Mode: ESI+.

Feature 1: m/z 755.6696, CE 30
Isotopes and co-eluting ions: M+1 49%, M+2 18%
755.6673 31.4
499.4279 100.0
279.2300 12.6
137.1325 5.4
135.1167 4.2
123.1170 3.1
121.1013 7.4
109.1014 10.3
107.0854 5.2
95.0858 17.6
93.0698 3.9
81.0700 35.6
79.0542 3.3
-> C51H88NaO2+; most likely C51H88O2 as [M+Na]+. No structure assigned. Another ion of the same compound would help confirm this. Estimated probability 0.85. Observed at 10.4 min.
Fragment ions: 81.0700 C6H9+; 95.0858 C7H11+; 107.0854 C8H11+; 109.1014 C8H13+; 135.1167 C10H15+; 137.1325 C10H17+; 279.2300 C16H32NaO2+; 755.6673 C51H88NaO2+ precursor

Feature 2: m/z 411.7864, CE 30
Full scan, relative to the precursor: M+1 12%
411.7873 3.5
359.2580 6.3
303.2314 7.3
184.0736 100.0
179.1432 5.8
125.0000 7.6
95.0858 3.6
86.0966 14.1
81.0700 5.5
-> Fragments with one fitting formula: 86.0966 C5H12N+, 81.0700 C6H9+. Observed at 10.9 min.

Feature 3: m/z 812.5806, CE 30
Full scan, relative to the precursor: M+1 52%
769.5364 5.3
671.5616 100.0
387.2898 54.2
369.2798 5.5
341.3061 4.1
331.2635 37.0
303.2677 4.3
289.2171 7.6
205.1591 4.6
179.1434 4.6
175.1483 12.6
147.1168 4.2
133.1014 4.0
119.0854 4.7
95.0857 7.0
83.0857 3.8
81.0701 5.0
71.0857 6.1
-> Best ion formula, uncertain: C45H83NO9P+. Likely class: Glycerophospholipids. Estimated probability 0.90. Observed at 11.7 min.
Fragment ions: 71.0857 C5H11+; 81.0701 C6H9+; 95.0857 C7H11+; 119.0854 C9H11+; 133.1014 C10H13+; 147.1168 C11H15+; 175.1483 C13H19+; 179.1434 C12H19O+; 205.1591 C14H21O+; 289.2171 C19H29O2+; 331.2635 C22H35O2+; 341.3061 C21H41O3+; 369.2798 C25H37O2+; 387.2898 C25H39O3+; 671.5616 C43H75O5+ loss of C2H8NO4P

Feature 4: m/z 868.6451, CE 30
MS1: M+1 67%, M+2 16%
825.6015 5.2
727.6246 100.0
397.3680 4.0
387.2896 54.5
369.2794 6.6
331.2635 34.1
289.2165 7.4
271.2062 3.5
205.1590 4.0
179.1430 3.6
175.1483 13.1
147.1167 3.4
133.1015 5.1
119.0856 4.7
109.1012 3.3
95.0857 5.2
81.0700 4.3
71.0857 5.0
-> Precursor loses C2H8NO4P to 727.6246. Fragments with one fitting formula: 133.1015 C10H13+, 95.0857 C7H11+, 71.0857 C5H11+. Observed at 12.0 min.

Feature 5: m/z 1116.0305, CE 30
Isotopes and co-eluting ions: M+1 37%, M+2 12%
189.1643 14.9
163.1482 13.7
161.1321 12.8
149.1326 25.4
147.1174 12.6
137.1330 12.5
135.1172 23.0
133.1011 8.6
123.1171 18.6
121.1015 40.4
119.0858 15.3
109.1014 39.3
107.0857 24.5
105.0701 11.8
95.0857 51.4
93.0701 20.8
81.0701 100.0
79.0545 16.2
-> Fragments with one fitting formula: 163.1482 C12H19+, 149.1326 C11H17+, 147.1174 C11H15+, 137.1330 C10H17+, 135.1172 C10H15+, 133.1011 C10H13+, 123.1171 C9H15+, 119.0858 C9H11+, 109.1014 C8H13+, 107.0857 C8H11+, 105.0701 C8H9+, 95.0857 C7H11+, 93.0701 C7H9+, 81.0701 C6H9+, 79.0545 C6H7+. Observed at 12.1 min.

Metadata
Sample origin: Arabidopsis thaliana
MS platform: Thermo Q Exactive HF hybrid Orbitrap
This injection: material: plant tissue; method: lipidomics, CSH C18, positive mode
Project: Arabidopsis Nit1 knockout metabolomics
